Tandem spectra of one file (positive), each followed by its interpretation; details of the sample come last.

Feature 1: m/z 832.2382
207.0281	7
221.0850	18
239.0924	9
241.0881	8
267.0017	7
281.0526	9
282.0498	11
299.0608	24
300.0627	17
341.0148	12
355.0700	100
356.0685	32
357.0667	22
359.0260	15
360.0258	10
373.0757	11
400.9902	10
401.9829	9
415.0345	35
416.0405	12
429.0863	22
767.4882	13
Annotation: Likely siloxane background ion. A better scan would help confirm this. Estimated probability 0.93. Elutes at 11.4 min.

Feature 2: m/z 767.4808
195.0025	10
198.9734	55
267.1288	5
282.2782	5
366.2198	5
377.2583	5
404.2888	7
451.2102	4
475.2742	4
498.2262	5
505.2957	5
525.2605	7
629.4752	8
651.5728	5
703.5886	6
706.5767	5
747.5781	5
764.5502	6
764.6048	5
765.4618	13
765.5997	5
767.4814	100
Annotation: Best ion formula, uncertain: C40H73NaO10P+. A better scan would help confirm this. Elutes at 11.4 min.

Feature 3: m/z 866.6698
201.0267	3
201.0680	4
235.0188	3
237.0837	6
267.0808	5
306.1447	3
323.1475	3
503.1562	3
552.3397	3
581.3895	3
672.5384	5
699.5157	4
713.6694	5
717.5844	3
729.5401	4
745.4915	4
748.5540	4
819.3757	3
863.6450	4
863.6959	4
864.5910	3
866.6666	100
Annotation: Composition C48H93NNaO10+; not identified further. Another ion of the same compound would help confirm this. Elutes at 11.5 min.

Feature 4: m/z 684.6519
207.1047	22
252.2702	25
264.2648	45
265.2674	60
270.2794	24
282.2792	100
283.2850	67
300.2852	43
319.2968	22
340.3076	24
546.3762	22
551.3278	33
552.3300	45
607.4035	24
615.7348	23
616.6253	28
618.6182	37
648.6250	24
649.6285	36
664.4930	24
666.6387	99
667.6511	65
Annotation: Best ion formula, uncertain: C42H86NO5+. Much of the strong signal is not assigned to this ion. Elutes at 11.6 min.

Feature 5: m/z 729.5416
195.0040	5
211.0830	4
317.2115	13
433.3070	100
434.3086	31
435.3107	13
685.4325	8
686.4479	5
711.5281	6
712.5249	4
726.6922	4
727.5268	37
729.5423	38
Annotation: Best ion formula, uncertain: C46H74NaO5+. Estimated probability 0.51. Elutes at 11.6 min.
Assigned peaks: m/z 729.5423 C46H74NaO5+ (precursor); m/z 433.3070 C28H42NaO2+; m/z 317.2115 C20H29O3+

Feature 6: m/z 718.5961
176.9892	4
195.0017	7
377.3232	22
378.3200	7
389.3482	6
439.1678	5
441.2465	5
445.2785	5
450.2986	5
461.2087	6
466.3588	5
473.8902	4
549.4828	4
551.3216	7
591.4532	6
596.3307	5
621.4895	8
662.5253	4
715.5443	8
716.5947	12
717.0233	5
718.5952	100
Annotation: Best ion formula, uncertain: C42H81NNaO6+. Another ion of the same compound would help confirm this. Elutes at 11.7 min.

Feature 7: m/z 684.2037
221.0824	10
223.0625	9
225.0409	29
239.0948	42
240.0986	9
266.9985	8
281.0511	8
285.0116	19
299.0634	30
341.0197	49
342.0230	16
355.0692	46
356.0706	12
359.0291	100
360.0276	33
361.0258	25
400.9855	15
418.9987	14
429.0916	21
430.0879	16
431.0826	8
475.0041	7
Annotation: Likely siloxane background ion. Estimated probability 0.95. Elutes at 11.8 min.

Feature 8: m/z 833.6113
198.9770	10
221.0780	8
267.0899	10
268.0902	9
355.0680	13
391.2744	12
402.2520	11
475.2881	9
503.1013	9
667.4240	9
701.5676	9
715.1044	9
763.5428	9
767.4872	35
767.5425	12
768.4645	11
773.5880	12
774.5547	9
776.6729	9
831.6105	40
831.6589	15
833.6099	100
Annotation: Losses from the precursor: C2H4O2 to 773.5880, C5H8O4 to 701.5676. No formula scored well. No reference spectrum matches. Elutes at 11.8 min.

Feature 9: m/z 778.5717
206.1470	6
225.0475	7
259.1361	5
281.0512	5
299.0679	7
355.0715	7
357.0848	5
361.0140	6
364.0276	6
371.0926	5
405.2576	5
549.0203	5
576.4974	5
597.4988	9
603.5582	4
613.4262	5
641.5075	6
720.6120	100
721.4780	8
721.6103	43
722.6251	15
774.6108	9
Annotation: Best ion formula, uncertain: C45H81NO7P+. A better scan would help confirm this. Much of the strong signal is not assigned to this ion. Elutes at 11.9 min.

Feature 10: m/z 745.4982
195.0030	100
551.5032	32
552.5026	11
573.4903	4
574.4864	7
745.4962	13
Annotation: C38H75NaO10P+; most likely C38H75O10P as [M+Na]+. No structure assigned. Estimated probability 0.88. Elutes at 12.0 min.
Assigned peaks: m/z 745.4962 C38H75NaO10P+ (precursor); m/z 195.0030 C3H9NaO6P+

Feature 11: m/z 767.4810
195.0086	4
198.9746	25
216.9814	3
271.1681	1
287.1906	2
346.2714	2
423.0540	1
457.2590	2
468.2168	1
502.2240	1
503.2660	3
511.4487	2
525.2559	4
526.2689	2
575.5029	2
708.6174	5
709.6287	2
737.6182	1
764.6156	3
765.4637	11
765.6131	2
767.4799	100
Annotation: Best ion formula, uncertain: C40H73NaO10P+. A better scan would help confirm this. Elutes at 12.0 min.

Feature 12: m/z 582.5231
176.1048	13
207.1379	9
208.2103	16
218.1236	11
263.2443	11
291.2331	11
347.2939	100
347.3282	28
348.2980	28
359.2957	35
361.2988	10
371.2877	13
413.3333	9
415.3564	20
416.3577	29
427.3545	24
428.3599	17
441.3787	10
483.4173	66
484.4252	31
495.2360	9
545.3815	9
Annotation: Tentative formulas, best first: C39H68NO2+, score 0.51. Top candidate: [M+H]+ of C39H67NO2. Under C39H68NO2+: main product ions: 483.4173 C33H55O2+, 415.3564 C28H47O2+, 359.2957 C24H39O2+, 347.2939 C23H39O2+, 207.1379 C13H19O2+. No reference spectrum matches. Elutes at 12.1 min.

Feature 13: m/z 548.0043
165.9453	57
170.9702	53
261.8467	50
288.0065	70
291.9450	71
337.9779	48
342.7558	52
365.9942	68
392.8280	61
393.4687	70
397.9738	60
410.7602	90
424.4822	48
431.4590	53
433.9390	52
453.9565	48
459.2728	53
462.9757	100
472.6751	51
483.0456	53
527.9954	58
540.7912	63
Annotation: Likely inorganic or metal-containing ion. Estimated probability 0.65. Elutes at 12.4 min.

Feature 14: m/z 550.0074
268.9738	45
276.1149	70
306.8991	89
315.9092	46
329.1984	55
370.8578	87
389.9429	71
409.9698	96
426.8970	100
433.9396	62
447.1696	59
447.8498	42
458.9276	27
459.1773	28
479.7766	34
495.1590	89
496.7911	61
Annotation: Likely inorganic or metal-containing ion. Estimated probability 0.65. Elutes at 13.3 min.

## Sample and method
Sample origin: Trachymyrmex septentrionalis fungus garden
Instrument: maXis
Study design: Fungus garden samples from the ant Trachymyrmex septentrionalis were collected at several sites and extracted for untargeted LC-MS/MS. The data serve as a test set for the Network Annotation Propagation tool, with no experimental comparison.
Extract: dichloromethane/methanol
Method: C18 reversed phase, ESI, maXis Q-TOF
Material: fungus garden
Dataset: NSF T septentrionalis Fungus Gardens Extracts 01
